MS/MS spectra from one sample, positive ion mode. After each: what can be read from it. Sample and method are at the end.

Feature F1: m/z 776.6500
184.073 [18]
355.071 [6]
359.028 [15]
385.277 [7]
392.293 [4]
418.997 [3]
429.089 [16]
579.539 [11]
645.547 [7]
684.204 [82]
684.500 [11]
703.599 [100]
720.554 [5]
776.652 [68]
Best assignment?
Ion formula probably C44H91NO7P+. This scan alone may not settle the call. Elutes at 8.0 min.

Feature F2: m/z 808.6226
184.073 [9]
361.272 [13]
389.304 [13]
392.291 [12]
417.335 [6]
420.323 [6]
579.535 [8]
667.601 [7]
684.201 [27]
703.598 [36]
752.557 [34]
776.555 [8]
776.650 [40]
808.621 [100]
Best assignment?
Ion formula probably C47H87NO7P+. Likely class: Glycerophospholipids. Elutes at 8.0 min.
Peaks: m/z 808.621 C47H87NO7P+ precursor; m/z 752.557 C43H79NO7P+ loss of C4H8; m/z 703.598 C41H84O6P+ loss of C6H3NO; m/z 667.601 C45H79O3+ loss of C2H8NO4P; m/z 579.535 C37H71O4+; m/z 420.323 C22H47NO4P+; m/z 417.335 C27H45O3+; m/z 392.291 C20H43NO4P+; m/z 389.304 C25H41O3+; m/z 361.272 C23H37O3+; m/z 184.073 C5H15NO4P+

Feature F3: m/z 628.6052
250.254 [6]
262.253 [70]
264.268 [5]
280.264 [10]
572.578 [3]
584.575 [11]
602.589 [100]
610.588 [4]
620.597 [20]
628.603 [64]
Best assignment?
A weak lead: Cer 42:3;O2, C42H79NO3, [M+H-H2O]+. Elutes at 8.1 min.
Peaks: m/z 628.603 C42H78NO2+ precursor; m/z 602.589 C40H76NO2+ loss of C2H2; m/z 584.575 C40H74NO+ loss of C2H4O; m/z 280.264 C18H34NO+; m/z 264.268 C18H34N+; m/z 262.253 C18H32N+; m/z 250.254 C17H32N+

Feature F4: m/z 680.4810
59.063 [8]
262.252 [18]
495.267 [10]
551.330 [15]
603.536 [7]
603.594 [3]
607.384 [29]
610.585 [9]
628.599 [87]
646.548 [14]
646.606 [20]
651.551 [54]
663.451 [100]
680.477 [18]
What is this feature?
Likely Tris(2,4-di-tert-butylphenyl)phosphate, CC(C)(C)c1ccc(OP(=O)(Oc2ccc(C(C)(C)C)cc2C(C)(C)C)Oc2ccc(C(C)(C)C)cc2C(C)(C)C)c(C(C)(C)C)c1 (C42H63O4P, [M+NH4]+). Elutes at 8.1 min.

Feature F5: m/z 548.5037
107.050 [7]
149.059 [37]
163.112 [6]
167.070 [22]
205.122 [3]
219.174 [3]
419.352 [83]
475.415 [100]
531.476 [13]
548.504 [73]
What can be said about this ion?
[M+NH4]+ of C35H62O3; probably Irganox 1076, CCCCCCCCCCCCCCCCCCOC(=O)CCc1cc(C(C)(C)C)c(O)c(C(C)(C)C)c1 or a near isomer. Likely class: Fatty Acyls. Elutes at 8.1 min.
Chance of each structure for C35H62O3 [M+NH4]+: Irganox 1076, CCCCCCCCCCCCCCCCCCOC(=O)CCc1cc(C(C)(C)C)c(O)c(C(C)(C)C)c1 (0.77); octadecyl 3-(2,3-ditert-butyl-4-hydroxyphenyl)propanoate, CCCCCCCCCCCCCCCCCCOC(=O)CCc1ccc(O)c(C(C)(C)C)c1C(C)(C)C (0.03); not listed (0.20)
Peaks: m/z 548.504 C35H66NO3+ precursor; m/z 531.476 C35H63O3+ loss of NH3; m/z 475.415 C31H55O3+ loss of C4H11N; m/z 419.352 C27H47O3+ loss of C8H19N; m/z 167.070 C9H11O3+; m/z 163.112 C11H15O+; m/z 149.059 C9H9O2+; m/z 107.050 C7H7O+

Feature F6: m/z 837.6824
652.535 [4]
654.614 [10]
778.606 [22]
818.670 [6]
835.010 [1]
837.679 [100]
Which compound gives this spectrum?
C47H95N2NaO6P+; most likely C47H95N2O6P as [M+Na]+. No structure assigned. Likely class: Sphingolipids. Elutes at 8.1 min.
Peaks: m/z 837.679 C47H95N2NaO6P+ precursor; m/z 778.606 C44H86NNaO6P+ loss of C3H9N

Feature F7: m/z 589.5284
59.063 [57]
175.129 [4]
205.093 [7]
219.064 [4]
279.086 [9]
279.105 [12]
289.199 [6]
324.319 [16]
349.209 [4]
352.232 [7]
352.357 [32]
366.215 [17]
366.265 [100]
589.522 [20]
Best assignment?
Ion formula probably C37H69N2O3+. Another ion of the same compound would help confirm this. Much of the strong signal is not assigned to this ion. Elutes at 8.2 min.

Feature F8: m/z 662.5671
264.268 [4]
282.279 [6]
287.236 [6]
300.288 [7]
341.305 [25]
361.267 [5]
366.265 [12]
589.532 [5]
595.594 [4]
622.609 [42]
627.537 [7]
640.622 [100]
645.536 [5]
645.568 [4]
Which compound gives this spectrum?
Ion formula probably C41H76NO5+. This scan alone may not settle the call. Much of the strong signal is not assigned to this ion. Elutes at 8.2 min.

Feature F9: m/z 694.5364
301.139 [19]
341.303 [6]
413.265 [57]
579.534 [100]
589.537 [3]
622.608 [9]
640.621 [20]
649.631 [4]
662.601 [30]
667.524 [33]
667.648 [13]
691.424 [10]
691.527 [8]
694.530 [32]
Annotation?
Ion formula C37H77NO8P+; adduct and structure open. Elutes at 8.2 min.

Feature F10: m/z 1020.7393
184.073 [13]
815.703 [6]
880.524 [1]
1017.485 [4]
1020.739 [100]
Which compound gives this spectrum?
Probably PC 54:11, C62H102NO8P, as [M+H]+. Another ion of the same compound would help confirm this. Elutes at 8.2 min.
Peaks: m/z 1020.739 C62H103NO8P+ precursor; m/z 184.073 C5H15NO4P+

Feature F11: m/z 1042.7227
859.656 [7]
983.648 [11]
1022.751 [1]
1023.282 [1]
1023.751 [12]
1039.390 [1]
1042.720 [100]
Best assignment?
Ion formula probably C62H102NNaO8P+. Elutes at 8.2 min.
Peaks: m/z 1042.720 C62H102NNaO8P+ precursor; m/z 983.648 C59H93NaO8P+ loss of C3H9N

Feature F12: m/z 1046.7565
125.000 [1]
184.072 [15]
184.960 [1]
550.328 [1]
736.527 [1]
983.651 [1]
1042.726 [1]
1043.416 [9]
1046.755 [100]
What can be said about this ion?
C64H105NO8P+; most likely C64H104NO8P as [M+H]+. No structure assigned. Elutes at 8.2 min.
Peaks: m/z 1046.755 C64H105NO8P+ precursor; m/z 184.072 C5H15NO4P+; m/z 125.000 C2H6O4P+

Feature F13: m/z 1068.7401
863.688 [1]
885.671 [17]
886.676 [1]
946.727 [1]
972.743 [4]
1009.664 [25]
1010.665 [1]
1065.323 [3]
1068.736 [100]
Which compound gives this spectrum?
C64H104NNaO8P+; most likely C64H104NO8P as [M+Na]+. No structure assigned. This scan alone may not settle the call. Elutes at 8.3 min.
Peaks: m/z 1068.736 C64H104NNaO8P+ precursor; m/z 1009.664 C61H95NaO8P+ loss of C3H9N

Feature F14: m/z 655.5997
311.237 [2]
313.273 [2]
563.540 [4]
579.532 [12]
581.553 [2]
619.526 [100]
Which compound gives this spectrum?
Ion formula probably C39H79N2O5+. Another ion of the same compound would help confirm this. Much of the strong signal is not assigned to this ion. Elutes at 8.4 min.

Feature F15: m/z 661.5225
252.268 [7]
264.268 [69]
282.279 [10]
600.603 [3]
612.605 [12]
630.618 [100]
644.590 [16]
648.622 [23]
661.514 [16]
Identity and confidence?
Reads as inorganic or metal-containing ion. Elutes at 8.4 min.

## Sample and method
Source: Mus musculus
Sample metadata: time: 1 year old; sex: female; material: retinal tissue; method: QTOF positive mode
Study: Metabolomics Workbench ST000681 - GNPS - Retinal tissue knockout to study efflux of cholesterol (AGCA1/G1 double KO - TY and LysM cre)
